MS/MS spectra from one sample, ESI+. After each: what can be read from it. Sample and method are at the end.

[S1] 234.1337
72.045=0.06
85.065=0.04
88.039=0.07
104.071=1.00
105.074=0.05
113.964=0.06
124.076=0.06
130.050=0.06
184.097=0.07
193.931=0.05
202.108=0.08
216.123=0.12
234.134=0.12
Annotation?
[M+H]+ of C10H19NO5; best candidate, uncertain: Methyl pantothenate, COC(=O)CCNC(=O)C(O)C(C)(C)CO. RT 1.8 min.
Fragment ions: 234.134 precursor; 216.123 C10H18NO4+ (H2O lost); 202.108 C9H16NO4+ (CH4O lost); 184.097 C9H14NO3+ (CH6O2 lost); 130.050 C5H8NO3+; 124.076 C7H10NO+; 104.071 C4H10NO2+; 88.039 C3H6NO2+; 85.065 C5H9O+; 72.045 C3H6NO+
Structure candidates for C10H19NO5 [M+H]+, most likely first: Methyl pantothenate, COC(=O)CCNC(=O)C(O)C(C)(C)CO, p=0.64; something else, p=0.36

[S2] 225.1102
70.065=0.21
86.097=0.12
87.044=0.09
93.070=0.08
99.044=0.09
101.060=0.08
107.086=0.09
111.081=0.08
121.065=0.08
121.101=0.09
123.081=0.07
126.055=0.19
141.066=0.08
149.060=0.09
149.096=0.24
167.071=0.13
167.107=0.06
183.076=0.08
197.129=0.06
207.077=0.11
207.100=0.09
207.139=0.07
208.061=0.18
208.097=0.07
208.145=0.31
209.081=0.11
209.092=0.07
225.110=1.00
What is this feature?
Losses from the precursor: H2O to 207.100. By mass alone: 167.071 C9H11O3+, 111.081 C7H11O+, 101.060 C5H9O2+, 99.044 C5H7O2+, 93.070 C7H9+, 87.044 C4H7O2+, 86.097 C5H12N+, 70.065 C4H8N+. No confident formula. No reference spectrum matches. RT 1.7 min.

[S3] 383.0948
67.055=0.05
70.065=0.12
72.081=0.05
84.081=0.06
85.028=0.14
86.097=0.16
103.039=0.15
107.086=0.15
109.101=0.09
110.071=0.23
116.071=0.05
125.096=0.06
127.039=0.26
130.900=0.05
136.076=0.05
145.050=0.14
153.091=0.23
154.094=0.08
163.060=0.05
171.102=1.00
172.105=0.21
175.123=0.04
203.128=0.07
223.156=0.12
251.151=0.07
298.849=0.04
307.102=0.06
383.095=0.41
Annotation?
By mass alone: 171.102 C9H15O3+, 153.091 C9H13O2+, 145.050 C6H9O4+, 136.076 C8H10NO+, 127.039 C6H7O3+, 125.096 C8H13O+, 110.071 C5H8N3+, 109.101 C8H13+, 107.086 C8H11+, 103.039 C4H7O3+, 86.097 C5H12N+, 85.028 C4H5O2+, 84.081 C5H10N+, 72.081 C4H10N+, 70.065 C4H8N+. Candidate ion formulas, none certain: C13H15N6O8+ 0.11. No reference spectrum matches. RT 1.9 min.

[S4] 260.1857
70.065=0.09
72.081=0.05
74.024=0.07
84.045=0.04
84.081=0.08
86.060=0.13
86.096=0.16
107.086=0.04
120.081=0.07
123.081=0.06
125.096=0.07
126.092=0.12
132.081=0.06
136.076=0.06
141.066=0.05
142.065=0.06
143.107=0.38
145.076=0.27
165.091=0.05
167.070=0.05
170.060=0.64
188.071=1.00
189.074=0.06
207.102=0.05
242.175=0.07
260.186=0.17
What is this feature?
Tentative composition C13H26NO4+. A better scan would help confirm this. Some main peaks are unassigned, so the spectrum may be mixed. RT 1.9 min.

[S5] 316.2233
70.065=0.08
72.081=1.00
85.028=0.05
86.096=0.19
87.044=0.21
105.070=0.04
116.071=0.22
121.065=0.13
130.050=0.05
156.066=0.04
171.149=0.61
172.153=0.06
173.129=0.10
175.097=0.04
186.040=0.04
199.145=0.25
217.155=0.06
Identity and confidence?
Tentatively CC(C)C(N)C(=O)NC(C(=O)NC(C(=O)O)C(C)C)C(C)C or a related isomer (C15H29N3O4, [M+H]+). Class: Polypeptides. RT 1.9 min.
Fragment ions: 217.155 C10H21N2O3+ (C5H9NO lost); 199.145 C10H19N2O2+; 175.097 C8H15O4+; 173.129 C8H17N2O2+; 171.149 C9H19N2O+; 156.066 C7H10NO3+; 130.050 C5H8NO3+; 121.065 C8H9O+; 116.071 C5H10NO2+; 105.070 C8H9+; 87.044 C4H7O2+; 86.096 C5H12N+; 85.028 C4H5O2+; 72.081 C4H10N+; 70.065 C4H8N+
Structure candidates for C15H29N3O4 [M+H]+, most likely first: CC(C)C(N)C(=O)NC(C(=O)NC(C(=O)O)C(C)C)C(C)C, p=0.69; something else, p=0.31

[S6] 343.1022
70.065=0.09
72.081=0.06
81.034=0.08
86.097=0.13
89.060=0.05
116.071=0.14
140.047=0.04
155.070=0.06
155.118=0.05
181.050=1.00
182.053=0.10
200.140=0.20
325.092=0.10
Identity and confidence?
Losses from the precursor: C6H10O5 to 181.050. By mass alone: 155.070 C8H11O3+, 116.071 C5H10NO2+, 86.097 C5H12N+, 81.034 C5H5O+, 72.081 C4H10N+, 70.065 C4H8N+. No confident formula. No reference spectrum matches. RT 1.9 min.

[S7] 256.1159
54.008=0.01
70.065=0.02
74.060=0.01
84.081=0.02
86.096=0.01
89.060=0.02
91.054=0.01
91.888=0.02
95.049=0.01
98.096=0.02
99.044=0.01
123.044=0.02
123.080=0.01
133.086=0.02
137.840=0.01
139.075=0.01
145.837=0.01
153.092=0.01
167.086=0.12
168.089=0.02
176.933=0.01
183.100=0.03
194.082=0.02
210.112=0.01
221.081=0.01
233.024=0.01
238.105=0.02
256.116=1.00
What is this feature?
Ion C10H19NNaO5+, likely [M+Na]+ of C10H19NO5; structure open. This ion alone may not settle the call. RT 1.9 min.
Fragment ions: 256.116 precursor; 238.105 C10H17NNaO4+ (H2O lost); 183.100 C8H16NaO3+ (C2H3NO2 lost); 153.092 C9H13O2+; 139.075 C8H11O2+; 133.086 C6H13O3+; 123.080 C8H11O+; 123.044 C7H7O2+; 99.044 C5H7O2+; 98.096 C6H12N+; 95.049 C6H7O+; 91.054 C7H7+; 89.060 C4H9O2+; 86.096 C5H12N+; 84.081 C5H10N+; 74.060 C3H8NO+; 70.065 C4H8N+

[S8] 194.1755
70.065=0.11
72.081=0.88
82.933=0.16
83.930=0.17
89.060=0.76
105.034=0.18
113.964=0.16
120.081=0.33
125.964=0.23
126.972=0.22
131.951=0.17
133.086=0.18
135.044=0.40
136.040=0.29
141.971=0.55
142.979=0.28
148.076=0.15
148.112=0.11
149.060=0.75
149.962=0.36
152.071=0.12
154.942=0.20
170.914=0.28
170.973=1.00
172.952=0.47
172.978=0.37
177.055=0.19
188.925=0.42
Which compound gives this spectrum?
No confident formula. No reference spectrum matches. RT 1.8 min.

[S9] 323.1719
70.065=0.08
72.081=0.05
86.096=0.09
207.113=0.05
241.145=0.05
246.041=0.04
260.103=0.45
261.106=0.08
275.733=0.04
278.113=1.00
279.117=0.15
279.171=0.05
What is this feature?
Ion C15H23N4O4+, likely [M+H]+ of C15H22N4O4; structure open. A better scan would help confirm this. RT 1.7 min.
Fragment ions: 278.113 C13H16N3O4+ (C2H7N lost); 260.103 C13H14N3O3+ (C2H9NO lost); 241.145 C14H17N4+ (CH6O4 lost); 207.113 C11H15N2O2+; 86.096 C5H12N+; 72.081 C4H10N+; 70.065 C4H8N+

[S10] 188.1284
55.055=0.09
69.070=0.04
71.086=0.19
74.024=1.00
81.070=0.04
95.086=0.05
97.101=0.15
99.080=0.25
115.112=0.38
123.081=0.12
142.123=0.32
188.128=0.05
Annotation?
Likely 2-amino-4-oxononanoic acid, CCCCCC(=O)CC(N)C(=O)O (C9H17NO3, [M+H]+). Class: Carboxylic acids and derivatives. RT 1.8 min.
Fragment ions: 188.128 precursor; 142.123 C8H16NO+ (CH2O2 lost); 123.081 C8H11O+ (CH7NO2 lost); 115.112 C7H15O+ (*CC(=O)CCCCC); 99.080 C6H11O+ (*C(=O)CCCCC); 97.101 C7H13+ (C2H5NO3 lost); 95.086 C7H11+ (C2H7NO3 lost); 81.070 C6H9+; 74.024 C2H4NO2+; 71.086 C5H11+ (*CCCCC); 69.070 C5H9+; 55.055 C4H7+
Structure candidates for C9H17NO3 [M+H]+, most likely first: 2-amino-4-oxononanoic acid, CCCCCC(=O)CC(N)C(=O)O, p=0.70; something else, p=0.30

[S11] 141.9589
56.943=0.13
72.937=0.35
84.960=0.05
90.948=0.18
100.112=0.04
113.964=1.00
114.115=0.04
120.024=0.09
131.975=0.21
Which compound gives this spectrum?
Reads as inorganic or metal-containing ion. RT 1.8 min.

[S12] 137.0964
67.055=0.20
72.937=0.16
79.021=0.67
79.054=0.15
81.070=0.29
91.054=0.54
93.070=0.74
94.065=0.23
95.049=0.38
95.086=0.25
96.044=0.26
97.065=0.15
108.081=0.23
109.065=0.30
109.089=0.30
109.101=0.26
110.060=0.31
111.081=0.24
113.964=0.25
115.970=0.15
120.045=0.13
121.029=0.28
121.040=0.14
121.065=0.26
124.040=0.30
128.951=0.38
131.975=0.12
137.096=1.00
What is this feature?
Tentative composition C9H13O+. RT 1.8 min.

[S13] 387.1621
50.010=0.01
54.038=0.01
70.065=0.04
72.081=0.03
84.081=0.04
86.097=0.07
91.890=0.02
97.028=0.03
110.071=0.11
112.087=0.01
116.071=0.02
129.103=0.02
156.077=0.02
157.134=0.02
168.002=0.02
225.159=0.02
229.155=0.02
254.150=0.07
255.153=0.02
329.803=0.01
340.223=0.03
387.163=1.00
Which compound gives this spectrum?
By mass alone: 157.134 C8H17N2O+, 156.077 C6H10N3O2+, 129.103 C6H13N2O+, 116.071 C5H10NO2+, 112.087 C5H10N3+, 110.071 C5H8N3+, 97.028 C5H5O2+, 86.097 C5H12N+, 84.081 C5H10N+, 72.081 C4H10N+, 70.065 C4H8N+. Candidate ion formulas, none certain: C14H23N6O7+ 0.20. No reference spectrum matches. RT 1.9 min.

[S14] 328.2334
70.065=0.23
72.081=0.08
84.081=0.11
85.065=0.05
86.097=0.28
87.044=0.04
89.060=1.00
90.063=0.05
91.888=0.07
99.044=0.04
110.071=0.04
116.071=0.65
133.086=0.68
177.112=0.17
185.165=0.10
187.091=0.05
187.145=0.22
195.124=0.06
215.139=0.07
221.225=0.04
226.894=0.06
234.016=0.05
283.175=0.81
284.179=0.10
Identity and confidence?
Tentative composition C14H34NO7+. RT 1.9 min.
Fragment ions: 283.175 C12H27O7+ (C2H7N lost); 195.124 C8H19O5+; 177.112 C8H17O4+; 133.086 C6H13O3+; 99.044 C5H7O2+; 89.060 C4H9O2+; 87.044 C4H7O2+; 85.065 C5H9O+

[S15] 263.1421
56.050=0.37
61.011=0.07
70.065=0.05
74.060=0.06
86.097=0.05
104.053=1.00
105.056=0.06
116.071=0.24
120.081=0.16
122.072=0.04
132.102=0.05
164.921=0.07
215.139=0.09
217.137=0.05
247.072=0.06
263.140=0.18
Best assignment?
Ion C11H23N2O3S+, likely [M+H]+ of C11H22N2O3S; structure open. Class: Carboxylic acids and derivatives. RT 1.9 min.
Fragment ions: 263.140 precursor; 217.137 C10H21N2OS+ (CH2O2 lost); 215.139 C10H19N2O3+ (CH4S lost); 132.102 C6H14NO2+; 120.081 C8H10N+; 116.071 C5H10NO2+; 104.053 C4H10NS+; 86.097 C5H12N+; 74.060 C3H8NO+; 70.065 C4H8N+; 61.011 C2H5S+; 56.050 C3H6N+
Structure candidates for C11H22N2O3S [M+H]+, most likely first: Met-Leu, CSCCC(N)C(=O)NC(CC(C)C)C(=O)O, p=0.21; methionylisoleucine, CCC(C)C(NC(=O)C(N)CCSC)C(=O)O, p=0.16; something else, p=0.63

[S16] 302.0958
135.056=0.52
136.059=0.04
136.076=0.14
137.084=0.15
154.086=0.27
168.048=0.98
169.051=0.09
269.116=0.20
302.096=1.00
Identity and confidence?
[M+H]+ of C15H15N3O2S; best candidate, uncertain: Cc1c[nH]c(CSc2nc3ccc(O)cc3[nH]2)c(C)c1=O. RT 1.8 min.
Fragment ions: 302.096 precursor; 269.116 C15H15N3O2+•; 168.048 C8H10NOS+; 154.086 C8H12NO2+; 137.084 C8H11NO+•; 136.076 C8H10NO+; 135.056 C7H7N2O+
Structure candidates for C15H15N3O2S [M+H]+, most likely first: Cc1c[nH]c(CSc2nc3ccc(O)cc3[nH]2)c(C)c1=O, p=0.58; COc1ccnc(CSc2nc3c(O)cccc3[nH]2)c1C (in silico), p=0.04; something else, p=0.38

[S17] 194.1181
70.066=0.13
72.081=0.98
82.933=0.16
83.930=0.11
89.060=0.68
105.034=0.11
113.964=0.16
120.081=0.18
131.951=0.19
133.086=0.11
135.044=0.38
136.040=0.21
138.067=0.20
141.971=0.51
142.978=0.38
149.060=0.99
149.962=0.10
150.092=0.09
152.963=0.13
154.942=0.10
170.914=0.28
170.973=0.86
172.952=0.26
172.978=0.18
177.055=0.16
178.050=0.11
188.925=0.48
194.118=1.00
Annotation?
Ion C11H16NO2+, likely [M+H]+ of C11H15NO2; structure open. RT 1.8 min.

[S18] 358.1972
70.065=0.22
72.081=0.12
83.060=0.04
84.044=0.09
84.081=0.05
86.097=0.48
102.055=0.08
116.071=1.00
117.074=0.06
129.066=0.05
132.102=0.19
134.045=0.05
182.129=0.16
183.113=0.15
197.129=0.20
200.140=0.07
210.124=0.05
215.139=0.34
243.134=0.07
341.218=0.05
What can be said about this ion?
Tentatively Glu-Ile-Pro, CCC(C)C(NC(=O)C(N)CCC(=O)O)C(=O)N1CCCC1C(=O)O or a related isomer (C16H27N3O6, [M+H]+). RT 1.9 min.
Fragment ions: 243.134 C11H19N2O4+; 215.139 C10H19N2O3+; 210.124 C10H16N3O2+; 200.140 C9H18N3O2+; 197.129 C10H17N2O2+; 183.113 C9H15N2O2+; 182.129 C9H16N3O+; 134.045 C4H8NO4+; 132.102 C6H14NO2+; 129.066 C5H9N2O2+; 116.071 C5H10NO2+; 102.055 C4H8NO2+; 86.097 C5H12N+; 84.081 C5H10N+; 84.044 C4H6NO+; 83.060 C4H7N2+; 72.081 C4H10N+; 70.065 C4H8N+
Structure candidates for C16H27N3O6 [M+H]+, most likely first: Glu-Ile-Pro, CCC(C)C(NC(=O)C(N)CCC(=O)O)C(=O)N1CCCC1C(=O)O, p=0.24; Glu-Leu-Pro, CC(C)CC(NC(=O)C(N)CCC(=O)O)C(=O)N1CCCC1C(=O)O, p=0.11; something else, p=0.65

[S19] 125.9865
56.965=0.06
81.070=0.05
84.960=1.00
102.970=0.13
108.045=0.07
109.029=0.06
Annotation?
Likely calcium adduct ion: CaC3H4NO2+. RT 1.8 min.
